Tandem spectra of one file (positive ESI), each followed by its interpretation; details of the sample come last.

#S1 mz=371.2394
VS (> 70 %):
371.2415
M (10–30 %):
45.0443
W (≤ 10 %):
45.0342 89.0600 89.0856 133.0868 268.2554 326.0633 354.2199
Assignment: By mass alone: 89.0600 C4H9O2+, 45.0342 C2H5O+. Commonly read as 89.0600 (polyethylene glycol unit), though other structures fit. Retention time: 1217 s.

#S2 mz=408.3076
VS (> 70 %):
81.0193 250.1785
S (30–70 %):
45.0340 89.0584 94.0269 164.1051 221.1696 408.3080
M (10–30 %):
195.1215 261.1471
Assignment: By mass alone: 89.0584 C4H9O2+, 45.0340 C2H5O+. Commonly read as 89.0584 (polyethylene glycol unit), though other structures fit. Retention time: 1221 s.

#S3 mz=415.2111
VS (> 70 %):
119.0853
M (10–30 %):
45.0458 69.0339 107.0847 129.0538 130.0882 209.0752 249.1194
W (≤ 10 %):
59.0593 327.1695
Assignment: Tentative composition C22H32NaO6+. Retention time: 1225 s.
Assigned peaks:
69.0339 C4H5O+
107.0847 C8H11+
119.0853 C9H11+
129.0538 C6H9O3+

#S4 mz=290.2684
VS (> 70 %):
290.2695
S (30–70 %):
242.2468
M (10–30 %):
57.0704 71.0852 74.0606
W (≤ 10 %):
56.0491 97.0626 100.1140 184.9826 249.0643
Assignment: Ion C16H36NO3+, likely [M+H]+ of C16H35NO3; structure open. Retention time: 1232 s.
Assigned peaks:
56.0491 C3H6N+
57.0704 C4H9+
71.0852 C5H11+
74.0606 C3H8NO+
242.2468 C15H32NO+ loss of CH4O2
290.2695 precursor

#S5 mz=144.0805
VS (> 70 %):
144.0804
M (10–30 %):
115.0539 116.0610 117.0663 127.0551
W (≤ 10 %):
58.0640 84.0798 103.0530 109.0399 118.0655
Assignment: Composition C10H10N+; not identified further. Retention time: 1234 s.
Assigned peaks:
103.0530 C8H7+ loss of C2H3N
115.0539 C9H7+ loss of CH3N
118.0655 C8H8N+ loss of C2H2
127.0551 C10H7+ loss of NH3
144.0804 precursor

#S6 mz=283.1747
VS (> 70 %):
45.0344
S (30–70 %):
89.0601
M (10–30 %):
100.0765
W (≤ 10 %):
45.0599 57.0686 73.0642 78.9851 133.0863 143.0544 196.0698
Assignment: [M+H]+ of C12H26O7; best candidate, uncertain: Hexaethylene glycol, OCCOCCOCCOCCOCCOCCO. Retention time: 1237 s.
Assigned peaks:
45.0344 C2H5O+
57.0686 C4H9+
73.0642 C4H9O+
89.0601 C4H9O2+
133.0863 C6H13O3+
Structure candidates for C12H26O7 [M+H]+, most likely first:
Hexaethylene glycol, OCCOCCOCCOCCOCCOCCO 0.67
something else 0.33

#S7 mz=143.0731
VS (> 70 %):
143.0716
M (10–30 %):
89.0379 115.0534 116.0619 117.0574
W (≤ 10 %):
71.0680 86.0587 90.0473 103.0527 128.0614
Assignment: Neutral losses: HCN to 116.0619. Retention time: 1238 s.

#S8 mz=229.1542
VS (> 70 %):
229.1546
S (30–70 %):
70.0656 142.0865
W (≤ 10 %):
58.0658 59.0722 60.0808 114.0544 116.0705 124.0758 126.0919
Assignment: [M]+ of C11H21N2O3; best candidate, uncertain: Tmap, CC(C(=O)N1CCCC1C(=O)[O-])[N+](C)(C)C. Likely class: Carboxylic acids and derivatives. Retention time: 1240 s.
Assigned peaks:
58.0658 C3H8N+
60.0808 C3H10N+
70.0656 C4H8N+
114.0544 C5H8NO2+
116.0705 C5H10NO2+
124.0758 C7H10NO+
126.0919 C7H12NO+
142.0865 C7H12NO2+ loss of C4H9NO
229.1546 precursor
Structure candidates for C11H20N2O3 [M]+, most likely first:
Tmap, CC(C(=O)N1CCCC1C(=O)[O-])[N+](C)(C)C 0.69
something else 0.31

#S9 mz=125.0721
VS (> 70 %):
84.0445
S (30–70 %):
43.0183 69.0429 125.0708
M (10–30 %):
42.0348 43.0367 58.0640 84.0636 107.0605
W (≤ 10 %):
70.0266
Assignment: Tentative composition C6H9N2O+. Retention time: 1248 s.
Assigned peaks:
42.0348 C2H4N+ loss of C4H5NO
43.0183 C2H3O+ loss of C4H6N2
58.0640 C3H8N+ loss of C3HNO
84.0445 C4H6NO+ loss of C2H3N
107.0605 C6H7N2+ loss of H2O
125.0708 precursor

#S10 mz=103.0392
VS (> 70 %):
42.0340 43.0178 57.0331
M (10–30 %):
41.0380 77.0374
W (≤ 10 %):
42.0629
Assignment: [M+H]+ of C4H6O3; best candidate, uncertain: Acetoacetic acid, CC(=O)CC(=O)O. Retention time: 1250 s.
Assigned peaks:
41.0380 C3H5+ loss of CH2O3
43.0178 C2H3O+ loss of C2H4O2
57.0331 C3H5O+ loss of CH2O2
Structure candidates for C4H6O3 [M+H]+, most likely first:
Acetoacetic acid, CC(=O)CC(=O)O 0.55
something else 0.45

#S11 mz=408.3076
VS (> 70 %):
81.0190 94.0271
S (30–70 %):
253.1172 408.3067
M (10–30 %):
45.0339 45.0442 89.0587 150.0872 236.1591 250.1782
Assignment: By mass alone: 89.0587 C4H9O2+, 45.0339 C2H5O+. Commonly read as 89.0587 (polyethylene glycol unit), though other structures fit. Retention time: 1256 s.

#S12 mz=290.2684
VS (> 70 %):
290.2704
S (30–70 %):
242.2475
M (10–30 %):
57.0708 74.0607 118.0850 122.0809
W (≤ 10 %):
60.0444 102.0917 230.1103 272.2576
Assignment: [M+H]+ of C16H35NO3; a weak lead is N,N-bis(2-hydroxyethyl)dodecan-1-amine oxide, CCCCCCCCCCCC[N+]([O-])(CCO)CCO or something close to it. Likely class: Organonitrogen compounds. Retention time: 1265 s.
Assigned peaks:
57.0708 C4H9+
60.0444 C2H6NO+
74.0607 C3H8NO+
102.0917 C5H12NO+
118.0850 C5H12NO2+
122.0809 C4H12NO3+
242.2475 C15H32NO+ loss of CH4O2
272.2576 C16H34NO2+ loss of H2O
290.2704 precursor
Structure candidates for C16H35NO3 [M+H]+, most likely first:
N,N-bis(2-hydroxyethyl)dodecan-1-amine oxide, CCCCCCCCCCCC[N+]([O-])(CCO)CCO 0.63
something else 0.37

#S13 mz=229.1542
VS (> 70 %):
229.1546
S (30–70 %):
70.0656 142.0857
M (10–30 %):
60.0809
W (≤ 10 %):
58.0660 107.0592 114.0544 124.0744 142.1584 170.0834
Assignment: Likely Tmap, CC(C(=O)N1CCCC1C(=O)[O-])[N+](C)(C)C (C11H21N2O3, [M]+). Likely class: Carboxylic acids and derivatives. Retention time: 1274 s.
Assigned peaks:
58.0660 C3H8N+
60.0809 C3H10N+ protonated trimethylamine
70.0656 C4H8N+ pyrrolinium (proline/pyrrolidine immonium)
107.0592 C6H7N2+
114.0544 C5H8NO2+
124.0744 C7H10NO+
142.0857 C7H12NO2+ loss of C4H9NO
142.1584 C9H20N+ loss of C2HNO3
229.1546 precursor
Structure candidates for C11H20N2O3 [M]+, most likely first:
Tmap, CC(C(=O)N1CCCC1C(=O)[O-])[N+](C)(C)C 0.70
something else 0.30

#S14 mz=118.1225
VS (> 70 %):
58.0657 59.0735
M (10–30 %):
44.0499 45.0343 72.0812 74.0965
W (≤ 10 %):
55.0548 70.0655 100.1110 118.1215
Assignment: Likely N,N-Diethylethanolamine, CCN(CC)CCO (C6H15NO, [M+H]+). Likely class: Organonitrogen compounds. Retention time: 1278 s.
Assigned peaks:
44.0499 C2H6N+ loss of C4H10O
45.0343 C2H5O+ loss of C4H11N
58.0657 C3H8N+ loss of C3H8O
70.0655 C4H8N+ loss of C2H8O
72.0812 C4H10N+ loss of C2H6O
74.0965 C4H12N+ loss of C2H4O
118.1215 precursor
Structure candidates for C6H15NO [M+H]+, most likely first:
N,N-Diethylethanolamine, CCN(CC)CCO 0.80
something else 0.20

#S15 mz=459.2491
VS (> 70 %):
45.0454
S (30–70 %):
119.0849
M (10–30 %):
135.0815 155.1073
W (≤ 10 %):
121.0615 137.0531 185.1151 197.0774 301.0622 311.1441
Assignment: By mass alone: 155.1073 C9H15O2+, 135.0815 C9H11O+. Retention time: 1284 s.

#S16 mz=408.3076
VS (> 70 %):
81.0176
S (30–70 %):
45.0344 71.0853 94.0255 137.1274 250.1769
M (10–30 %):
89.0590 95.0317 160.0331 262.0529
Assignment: By mass alone: 89.0590 C4H9O2+, 71.0853 C5H11+, 45.0344 C2H5O+. Commonly read as 89.0590 (polyethylene glycol unit), though other structures fit. Retention time: 1291 s.

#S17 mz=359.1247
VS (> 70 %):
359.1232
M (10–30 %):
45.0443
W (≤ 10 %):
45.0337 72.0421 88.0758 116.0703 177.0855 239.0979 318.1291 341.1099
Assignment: By mass alone: 116.0703 C5H10NO2+, 88.0758 C4H10NO+, 45.0337 C2H5O+. Retention time: 1299 s.

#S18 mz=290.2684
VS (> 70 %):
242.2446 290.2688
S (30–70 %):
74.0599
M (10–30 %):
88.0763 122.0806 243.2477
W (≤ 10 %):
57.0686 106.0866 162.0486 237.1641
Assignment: Composition C16H36NO3+; not identified further. This scan alone may not settle the call. Retention time: 1299 s.

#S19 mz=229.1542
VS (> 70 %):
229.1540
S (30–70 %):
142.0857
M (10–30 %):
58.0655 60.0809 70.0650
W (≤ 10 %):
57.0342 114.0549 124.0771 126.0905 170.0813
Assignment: [M]+ of C11H21N2O3; best candidate, uncertain: Tmap, CC(C(=O)N1CCCC1C(=O)[O-])[N+](C)(C)C. Likely class: Carboxylic acids and derivatives. Retention time: 1307 s.
Assigned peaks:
57.0342 C3H5O+
58.0655 C3H8N+
60.0809 C3H10N+
70.0650 C4H8N+
114.0549 C5H8NO2+
126.0905 C7H12NO+
142.0857 C7H12NO2+ loss of C4H9NO
170.0813 C8H12NO3+ loss of C3H9N
229.1540 precursor
Structure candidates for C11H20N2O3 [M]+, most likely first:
Tmap, CC(C(=O)N1CCCC1C(=O)[O-])[N+](C)(C)C 0.69
something else 0.31

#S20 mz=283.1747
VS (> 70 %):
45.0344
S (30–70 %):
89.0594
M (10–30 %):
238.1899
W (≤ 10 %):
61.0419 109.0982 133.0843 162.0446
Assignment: [M+H]+ of C12H26O7; best candidate, uncertain: Hexaethylene glycol, OCCOCCOCCOCCOCCOCCO. Likely class: Organooxygen compounds. Retention time: 1309 s.
Assigned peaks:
45.0344 C2H5O+
89.0594 C4H9O2+
Structure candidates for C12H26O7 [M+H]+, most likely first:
Hexaethylene glycol, OCCOCCOCCOCCOCCOCCO 0.68
something else 0.32

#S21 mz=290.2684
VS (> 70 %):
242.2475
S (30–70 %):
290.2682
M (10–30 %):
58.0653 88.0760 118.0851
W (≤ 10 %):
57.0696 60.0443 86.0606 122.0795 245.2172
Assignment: [M+H]+ of C16H35NO3; a weak lead is N,N-bis(2-hydroxyethyl)dodecan-1-amine oxide, CCCCCCCCCCCC[N+]([O-])(CCO)CCO or something close to it. Likely class: Organonitrogen compounds. Retention time: 1331 s.
Assigned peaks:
57.0696 C4H9+
58.0653 C3H8N+
60.0443 C2H6NO+
86.0606 C4H8NO+
88.0760 C4H10NO+
118.0851 C5H12NO2+
242.2475 C15H32NO+ loss of CH4O2
290.2682 precursor
Structure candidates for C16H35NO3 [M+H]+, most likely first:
N,N-bis(2-hydroxyethyl)dodecan-1-amine oxide, CCCCCCCCCCCC[N+]([O-])(CCO)CCO 0.66
something else 0.34

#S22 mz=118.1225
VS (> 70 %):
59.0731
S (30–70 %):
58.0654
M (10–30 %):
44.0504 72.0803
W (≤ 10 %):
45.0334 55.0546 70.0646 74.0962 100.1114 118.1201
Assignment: Likely N,N-Diethylethanolamine, CCN(CC)CCO (C6H15NO, [M+H]+). Likely class: Organonitrogen compounds. Retention time: 1334 s.
Assigned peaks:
44.0504 C2H6N+ loss of C4H10O
55.0546 C4H7+ loss of C2H9NO
58.0654 C3H8N+ loss of C3H8O
70.0646 C4H8N+ loss of C2H8O
72.0803 C4H10N+ loss of C2H6O
100.1114 C6H14N+ loss of H2O
Structure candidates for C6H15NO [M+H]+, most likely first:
N,N-Diethylethanolamine, CCN(CC)CCO 0.79
something else 0.21

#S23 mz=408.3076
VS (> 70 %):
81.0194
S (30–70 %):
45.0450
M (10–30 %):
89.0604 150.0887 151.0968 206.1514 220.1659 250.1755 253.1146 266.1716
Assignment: By mass alone: 89.0604 C4H9O2+. Commonly read as 89.0604 (polyethylene glycol unit), though other structures fit. Retention time: 1336 s.

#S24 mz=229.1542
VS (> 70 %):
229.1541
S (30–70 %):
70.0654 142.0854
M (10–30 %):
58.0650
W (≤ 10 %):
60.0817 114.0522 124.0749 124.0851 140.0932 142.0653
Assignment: [M]+ of C11H21N2O3; best candidate, uncertain: Tmap, CC(C(=O)N1CCCC1C(=O)[O-])[N+](C)(C)C. Likely class: Carboxylic acids and derivatives. Retention time: 1340 s.
Assigned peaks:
58.0650 C3H8N+
60.0817 C3H10N+
70.0654 C4H8N+
124.0749 C7H10NO+
142.0854 C7H12NO2+ loss of C4H9NO
229.1541 precursor
Structure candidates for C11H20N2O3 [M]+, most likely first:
Tmap, CC(C(=O)N1CCCC1C(=O)[O-])[N+](C)(C)C 0.70
something else 0.30

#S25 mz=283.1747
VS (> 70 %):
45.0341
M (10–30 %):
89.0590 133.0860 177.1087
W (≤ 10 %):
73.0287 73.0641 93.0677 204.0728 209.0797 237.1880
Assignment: [M+H]+ of C12H26O7; best candidate, uncertain: Hexaethylene glycol, OCCOCCOCCOCCOCCOCCO. Retention time: 1345 s.
Assigned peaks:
45.0341 C2H5O+
89.0590 C4H9O2+
133.0860 C6H13O3+
Structure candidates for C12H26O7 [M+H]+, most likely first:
Hexaethylene glycol, OCCOCCOCCOCCOCCOCCO 0.67
something else 0.33

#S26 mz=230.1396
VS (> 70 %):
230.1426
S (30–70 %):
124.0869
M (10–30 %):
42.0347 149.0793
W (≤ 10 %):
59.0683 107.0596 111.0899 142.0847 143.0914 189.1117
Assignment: Candidate ion formulas, none certain: C11H20NO4+ (41% of fragment height). By mass alone: 42.0347 C2H4N+. Retention time: 1356 s.

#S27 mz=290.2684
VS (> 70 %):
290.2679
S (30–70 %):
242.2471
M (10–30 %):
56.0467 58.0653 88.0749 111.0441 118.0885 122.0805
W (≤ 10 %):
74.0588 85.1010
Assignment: [M+H]+ of C16H35NO3; a weak lead is N,N-bis(2-hydroxyethyl)dodecan-1-amine oxide, CCCCCCCCCCCC[N+]([O-])(CCO)CCO or something close to it. Likely class: Organonitrogen compounds. Retention time: 1363 s.
Assigned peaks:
58.0653 C3H8N+
74.0588 C3H8NO+
85.1010 C6H13+
88.0749 C4H10NO+
122.0805 C4H12NO3+
242.2471 C15H32NO+ loss of CH4O2
290.2679 precursor
Structure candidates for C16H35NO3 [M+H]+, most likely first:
N,N-bis(2-hydroxyethyl)dodecan-1-amine oxide, CCCCCCCCCCCC[N+]([O-])(CCO)CCO 0.30
something else 0.70

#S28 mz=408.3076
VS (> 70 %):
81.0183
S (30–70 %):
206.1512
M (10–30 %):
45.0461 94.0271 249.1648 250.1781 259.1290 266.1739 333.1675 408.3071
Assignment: Candidate ion formulas, none certain: C24H42NO4+ (54% of fragment height). Retention time: 1366 s.

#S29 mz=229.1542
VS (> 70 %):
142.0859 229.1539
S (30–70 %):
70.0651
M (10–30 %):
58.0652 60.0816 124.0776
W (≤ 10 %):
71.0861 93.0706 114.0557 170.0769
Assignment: Likely Tmap, CC(C(=O)N1CCCC1C(=O)[O-])[N+](C)(C)C (C11H21N2O3, [M]+). Likely class: Carboxylic acids and derivatives. Retention time: 1372 s.
Assigned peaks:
58.0652 C3H8N+
60.0816 C3H10N+ protonated trimethylamine
70.0651 C4H8N+ pyrrolinium (proline/pyrrolidine immonium)
71.0861 C5H11+
93.0706 C7H9+
114.0557 C5H8NO2+
142.0859 C7H12NO2+ loss of C4H9NO
229.1539 precursor
Structure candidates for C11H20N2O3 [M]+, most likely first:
Tmap, CC(C(=O)N1CCCC1C(=O)[O-])[N+](C)(C)C 0.70
something else 0.30

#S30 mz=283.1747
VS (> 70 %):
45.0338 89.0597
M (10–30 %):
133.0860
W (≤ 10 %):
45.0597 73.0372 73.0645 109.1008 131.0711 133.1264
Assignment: [M+H]+ of C12H26O7; best candidate, uncertain: Hexaethylene glycol, OCCOCCOCCOCCOCCOCCO. Likely class: Organooxygen compounds. Retention time: 1378 s.
Assigned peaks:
45.0338 C2H5O+
73.0645 C4H9O+
89.0597 C4H9O2+
109.1008 C8H13+
131.0711 C6H11O3+
133.0860 C6H13O3+
Structure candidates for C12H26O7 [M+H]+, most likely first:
Hexaethylene glycol, OCCOCCOCCOCCOCCOCCO 0.68
something else 0.32

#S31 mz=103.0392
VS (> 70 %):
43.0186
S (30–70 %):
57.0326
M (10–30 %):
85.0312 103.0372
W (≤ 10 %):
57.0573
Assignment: [M+H]+ of C4H6O3; best candidate, uncertain: Acetoacetic acid, CC(=O)CC(=O)O. Retention time: 1381 s.
Assigned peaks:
43.0186 C2H3O+ loss of C2H4O2
57.0326 C3H5O+ loss of CH2O2
Structure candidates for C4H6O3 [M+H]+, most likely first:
Acetoacetic acid, CC(=O)CC(=O)O 0.60
something else 0.40

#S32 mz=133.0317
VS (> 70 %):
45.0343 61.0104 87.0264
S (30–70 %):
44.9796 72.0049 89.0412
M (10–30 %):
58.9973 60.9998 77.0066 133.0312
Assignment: Tentative composition C5H9O2S+. Retention time: 1386 s.
Assigned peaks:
44.9796 CHS+ loss of C4H8O2
45.0343 C2H5O+ loss of C3H4OS
61.0104 C2H5S+ loss of C3H4O2
77.0066 C2H5OS+ loss of C3H4O
87.0264 C4H7S+ loss of CH2O2
89.0412 C4H9S+ loss of CO2
133.0312 precursor
Structure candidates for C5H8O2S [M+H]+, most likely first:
2,4-dimethyl-1,3-oxathiolan-5-one, CC1OC(=O)C(C)S1 0.13
THTC, O=C(O)C1CCCS1 0.04
something else 0.83

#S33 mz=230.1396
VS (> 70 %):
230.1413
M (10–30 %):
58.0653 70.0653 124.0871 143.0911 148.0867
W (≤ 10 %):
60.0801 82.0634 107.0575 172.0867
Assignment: Tentative composition C12H16N5+. This scan alone may not settle the call. Retention time: 1390 s.
Assigned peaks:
58.0653 C3H8N+
60.0801 C3H10N+
70.0653 C4H8N+
124.0871 C6H10N3+
148.0867 C8H10N3+ loss of C4H6N2
172.0867 C10H10N3+ loss of C2H6N2
230.1413 precursor

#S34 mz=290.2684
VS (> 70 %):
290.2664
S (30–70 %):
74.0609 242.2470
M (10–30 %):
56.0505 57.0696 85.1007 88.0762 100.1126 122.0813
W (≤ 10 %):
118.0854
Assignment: [M+H]+ of C16H35NO3; a weak lead is N,N-bis(2-hydroxyethyl)dodecan-1-amine oxide, CCCCCCCCCCCC[N+]([O-])(CCO)CCO or something close to it. Likely class: Organonitrogen compounds. Retention time: 1398 s.
Assigned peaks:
56.0505 C3H6N+
57.0696 C4H9+
74.0609 C3H8NO+
85.1007 C6H13+
88.0762 C4H10NO+
100.1126 C6H14N+
118.0854 C5H12NO2+
122.0813 C4H12NO3+
242.2470 C15H32NO+ loss of CH4O2
290.2664 precursor
Structure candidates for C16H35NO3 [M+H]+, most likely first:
N,N-bis(2-hydroxyethyl)dodecan-1-amine oxide, CCCCCCCCCCCC[N+]([O-])(CCO)CCO 0.30
something else 0.70

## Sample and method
Sample origin: Homo sapiens
Mass spectrometer: 6545 Q-TOF LC/MS
Dose: 10 uL injection
Study: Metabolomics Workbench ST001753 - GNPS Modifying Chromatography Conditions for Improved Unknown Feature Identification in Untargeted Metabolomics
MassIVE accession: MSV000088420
